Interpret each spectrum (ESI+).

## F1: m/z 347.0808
+ (<8%):
137.0598 [C8H9O2+]; 283.1112; 289.0341 [C14H9O7+]; 290.0349; 314.0409; 315.0544; 331.0440 [C16H11O8+]; 333.0562
++ (8-33%):
332.0549
+++ (>33%):
347.0759 [C17H15O8+ (precursor)]
ID: Tentative composition C17H15O8+. Likely class: Flavonoids. Observed at 393 s.

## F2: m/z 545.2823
+ (<8%):
85.0288 [C4H5O2+]; 129.0546 [C6H9O3+]; 145.1033; 327.1757; 353.2160 [C16H33O8+]; 381.2024
++ (8-33%):
335.2023 [C23H27O2+]; 345.1853; 363.1922
+++ (>33%):
545.2741 [C30H41O9+ (precursor)]
ID: Tentative composition C30H41O9+. This scan alone may not settle the call. Observed at 397 s.

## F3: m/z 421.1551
+ (<8%):
199.0858; 201.1106; 202.0262; 359.1147 [C19H19O7+]
++ (8-33%):
201.0183; 203.0320; 241.0849 [C15H13O3+]; 270.0842
+++ (>33%):
269.0792 [C16H13O4+]; 287.0945
ID: Tentative composition C21H25O9+. This scan alone may not settle the call. Observed at 391 s.

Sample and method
Acquired on: Maxis II HD Bruker q-TOF
Preparation in this study: Natural product library plate 15 injected at 5 or 10 uL; Bruker Maxis II HD q-TOF, data-dependent MS/MS with varied filtering windows.
Run details: material: NIH natural products library plate 15; method: filtering window 2 Da
Project: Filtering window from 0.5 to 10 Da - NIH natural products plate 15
